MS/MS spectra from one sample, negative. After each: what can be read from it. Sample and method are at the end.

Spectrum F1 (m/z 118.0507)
+++ (33-100%): m/z 74.0246 [C2H4NO2-], 118.0507 [precursor]
++ (8-33%): m/z 59.0138 [C2H3O2-]
+ (0-8%): m/z 75.0090 [C2H3O3-], 73.0294
Annotation: [M-H]- of C4H9NO3; best candidate, uncertain: threonine, CC(O)C(N)C(=O)O. Estimated probability 0.70. Retention time: 75 s. Energy setting: 30.
Candidates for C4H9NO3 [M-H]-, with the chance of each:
  threonine, CC(O)C(N)C(=O)O: 0.70
  other: 0.30

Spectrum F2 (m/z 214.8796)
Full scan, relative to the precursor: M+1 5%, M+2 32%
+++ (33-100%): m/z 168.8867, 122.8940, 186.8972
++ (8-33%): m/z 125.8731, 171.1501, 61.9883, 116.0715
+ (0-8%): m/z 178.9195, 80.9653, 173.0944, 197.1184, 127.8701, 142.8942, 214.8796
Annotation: Likely inorganic or metal-containing ion. Estimated probability 0.80. Retention time: 89 s. Energy setting: 30.

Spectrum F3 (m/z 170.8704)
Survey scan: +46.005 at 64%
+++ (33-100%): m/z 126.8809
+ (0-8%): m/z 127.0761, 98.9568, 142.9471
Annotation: Likely inorganic or metal-containing ion. Estimated probability 0.80. Retention time: 88 s. Energy setting: 30.

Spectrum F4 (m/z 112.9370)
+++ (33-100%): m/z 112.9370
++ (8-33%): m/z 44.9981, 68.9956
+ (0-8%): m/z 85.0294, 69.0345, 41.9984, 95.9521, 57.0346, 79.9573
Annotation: No annotation. The spectrum may be mixed. Retention time: 70 s. Energy setting: 30.

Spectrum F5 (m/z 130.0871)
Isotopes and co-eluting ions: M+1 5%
+++ (33-100%): m/z 130.0870 [precursor]
++ (8-33%): m/z 88.0402 [C3H6NO2-]
Annotation: Likely formula C6H13NO2 ([M-H]-, ion C6H12NO2-). Estimated probability 0.89. Retention time: 69 s. Energy setting: 30.

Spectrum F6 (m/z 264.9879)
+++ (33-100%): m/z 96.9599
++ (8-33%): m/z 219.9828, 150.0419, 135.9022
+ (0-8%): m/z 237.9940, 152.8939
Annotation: Likely inorganic or metal-containing ion. Estimated probability 0.80. Retention time: 71 s. Energy setting: 30.

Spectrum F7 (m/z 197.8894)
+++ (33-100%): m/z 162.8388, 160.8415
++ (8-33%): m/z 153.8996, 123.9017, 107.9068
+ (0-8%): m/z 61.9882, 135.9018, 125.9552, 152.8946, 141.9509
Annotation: Likely inorganic or metal-containing ion. Estimated probability 0.80. The spectrum may be mixed. Retention time: 89 s. Energy setting: 30.

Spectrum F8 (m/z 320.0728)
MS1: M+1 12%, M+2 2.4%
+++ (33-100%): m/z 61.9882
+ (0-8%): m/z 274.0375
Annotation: Tentative formulas, best first: C10H14N3O9- (56% of fragment height). Retention time: 72 s. Energy setting: 30.

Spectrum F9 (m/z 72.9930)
+++ (33-100%): m/z 72.9930 [precursor]
++ (8-33%): m/z 44.9982 [CHO2-]
+ (0-8%): m/z 40.1930, 45.6954
Annotation: Ion formula C2HO3-; adduct and structure open. This scan alone may not settle the call. Estimated probability 0.98. Retention time: 80 s. Energy setting: 30.
Candidates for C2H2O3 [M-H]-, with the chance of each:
  glyoxylate, O=CC(=O)O: 0.19
  other: 0.81

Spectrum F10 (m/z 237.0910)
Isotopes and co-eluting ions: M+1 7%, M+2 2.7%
+++ (33-100%): m/z 237.0909 [precursor]
+ (0-8%): m/z 80.9651 [HO3S-], 156.8945, 157.0133, 120.9961 [C3H5O3S-], 106.9806 [C2H3O3S-]
Annotation: Likely formula C8H18N2O4S ([M-H]-, ion C8H17N2O4S-). Estimated probability 0.81. Retention time: 69 s. Energy setting: 30.
Candidates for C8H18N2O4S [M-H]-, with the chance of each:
  4-(2-Hydroxyethyl)-1-piperazineethanesulfonic acid, O=S(=O)(O)CCN1CCN(CCO)CC1: 0.06
  Valiltramiprosate, CC(C)C(N)C(=O)NCCCS(=O)(=O)O: 0.05
  other: 0.89

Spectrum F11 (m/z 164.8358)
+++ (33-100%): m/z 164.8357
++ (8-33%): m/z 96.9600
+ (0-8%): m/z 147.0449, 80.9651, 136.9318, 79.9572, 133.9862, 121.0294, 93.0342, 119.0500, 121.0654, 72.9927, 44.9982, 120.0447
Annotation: No annotation. Retention time: 88 s. Energy setting: 30.

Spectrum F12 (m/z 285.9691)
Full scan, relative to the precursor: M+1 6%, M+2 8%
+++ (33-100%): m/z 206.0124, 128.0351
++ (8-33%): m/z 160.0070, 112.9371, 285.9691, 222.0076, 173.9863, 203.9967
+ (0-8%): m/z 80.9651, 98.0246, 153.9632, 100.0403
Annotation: Losses from the precursor: SO3 to 206.0124. Tentative formulas, best first: C6H8NO8S2- (89% of fragment height). The first would be C6H9NO8S2 as [M-H]-. If C6H8NO8S2-: peaks explained: 222.0076 C6H8NO6S-, 206.0124 C6H8NO5S-, 203.9967 C6H6NO5S-, 173.9863 C5H4NO4S-, 160.0070 C5H6NO3S-, 128.0351 C5H6NO3-, 112.9371 HO3S2-, 80.9651 HO3S-. Retention time: 70 s. Energy setting: 30.

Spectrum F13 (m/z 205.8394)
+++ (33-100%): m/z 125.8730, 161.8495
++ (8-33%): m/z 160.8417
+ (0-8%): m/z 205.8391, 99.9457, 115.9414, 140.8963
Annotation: Likely inorganic or metal-containing ion. Estimated probability 0.80. Retention time: 89 s. Energy setting: 30.

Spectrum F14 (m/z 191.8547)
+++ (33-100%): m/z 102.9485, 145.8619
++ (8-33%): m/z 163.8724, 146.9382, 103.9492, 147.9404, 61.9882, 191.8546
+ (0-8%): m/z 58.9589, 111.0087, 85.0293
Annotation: Likely inorganic or metal-containing ion. Estimated probability 0.80. Retention time: 89 s. Energy setting: 30.

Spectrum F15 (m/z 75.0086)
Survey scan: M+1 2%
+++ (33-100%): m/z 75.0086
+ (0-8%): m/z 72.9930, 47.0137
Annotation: Ion formula C2H3O3-; adduct and structure open. This scan alone may not settle the call. Retention time: 85 s. Energy setting: 30.

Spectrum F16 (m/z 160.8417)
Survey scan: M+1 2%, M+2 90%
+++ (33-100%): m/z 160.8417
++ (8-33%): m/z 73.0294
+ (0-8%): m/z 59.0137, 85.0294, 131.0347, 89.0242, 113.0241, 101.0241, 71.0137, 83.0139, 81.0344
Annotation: No confident match or formula. Retention time: 85 s. Energy setting: 30.

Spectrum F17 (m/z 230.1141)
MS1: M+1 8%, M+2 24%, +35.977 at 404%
+++ (33-100%): m/z 187.1085 [C8H15N2O3-], 186.0219, 213.0875 [C9H13N2O4-]
++ (8-33%): m/z 145.0979 [C6H13N2O2-], 230.1149 [precursor], 188.1033 [C7H14N3O3-], 169.0976 [C8H13N2O2-]
+ (0-8%): m/z 102.9487, 74.0248 [C2H4NO2- glycinate], 171.0778 [C7H11N2O3- (piece *C(CCCCNC(N)=O)C(=O)O)], 116.0720 [C5H10NO2-], 204.0328, 185.0140, 146.0459 [C5H8NO4-], 127.0881, 167.0210
Annotation: [M-H]- of C9H17N3O4, probably N-acetylhomocitrulline, CC(=O)NC(CCCCNC(N)=O)C(=O)O. Estimated probability 0.71. Retention time: 70 s. Energy setting: 30.
Candidates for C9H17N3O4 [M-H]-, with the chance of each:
  N-acetylhomocitrulline, CC(=O)NC(CCCCNC(N)=O)C(=O)O: 0.71
  other: 0.29

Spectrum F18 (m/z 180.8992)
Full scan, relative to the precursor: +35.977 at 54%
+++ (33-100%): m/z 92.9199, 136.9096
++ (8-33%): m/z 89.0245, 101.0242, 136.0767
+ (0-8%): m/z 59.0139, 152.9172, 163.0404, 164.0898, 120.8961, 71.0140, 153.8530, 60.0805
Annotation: Likely inorganic or metal-containing ion. This scan alone may not settle the call. Estimated probability 0.78. Retention time: 89 s. Energy setting: 30.

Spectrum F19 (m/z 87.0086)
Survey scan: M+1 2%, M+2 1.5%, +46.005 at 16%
+++ (33-100%): m/z 87.0086 [precursor]
+ (0-8%): m/z 43.0188 [C2H3O-], 41.0032 [C2HO-], 47.0936, 77.8160
Annotation: Ion formula C3H3O3-; adduct and structure open. Estimated probability 1.00. Retention time: 73 s. Energy setting: 30.

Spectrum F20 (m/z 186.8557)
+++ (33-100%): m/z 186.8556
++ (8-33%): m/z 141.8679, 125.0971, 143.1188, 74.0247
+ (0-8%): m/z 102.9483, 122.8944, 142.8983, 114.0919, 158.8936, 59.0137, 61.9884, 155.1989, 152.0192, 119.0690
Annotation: Unassigned. The spectrum may be mixed. Retention time: 79 s. Energy setting: 30.

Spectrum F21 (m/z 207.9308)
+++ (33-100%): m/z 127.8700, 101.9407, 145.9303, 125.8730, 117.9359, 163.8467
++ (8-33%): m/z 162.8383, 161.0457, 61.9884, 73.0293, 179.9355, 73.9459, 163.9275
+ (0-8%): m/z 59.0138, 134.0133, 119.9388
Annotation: Likely inorganic or metal-containing ion. Estimated probability 0.80. The spectrum may be mixed. Retention time: 88 s. Energy setting: 30.

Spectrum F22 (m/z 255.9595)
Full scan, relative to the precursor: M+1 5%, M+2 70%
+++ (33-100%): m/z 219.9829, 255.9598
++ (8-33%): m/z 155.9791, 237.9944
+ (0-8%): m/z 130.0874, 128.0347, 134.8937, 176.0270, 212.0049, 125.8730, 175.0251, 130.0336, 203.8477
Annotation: Losses from the precursor: HCl to 219.9829. Retention time: 70 s. Energy setting: 30.

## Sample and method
Organism or sample type: Mus musculus
Acquired on: Thermo Orbitrap Exploris 120
Treatment: saline control (gavage)
Extract: 80% methanol-water
Time: 8 weeks
Dose: 0 mg/kg
Strain: C57BL/6J
Material: ileal contents
Dataset: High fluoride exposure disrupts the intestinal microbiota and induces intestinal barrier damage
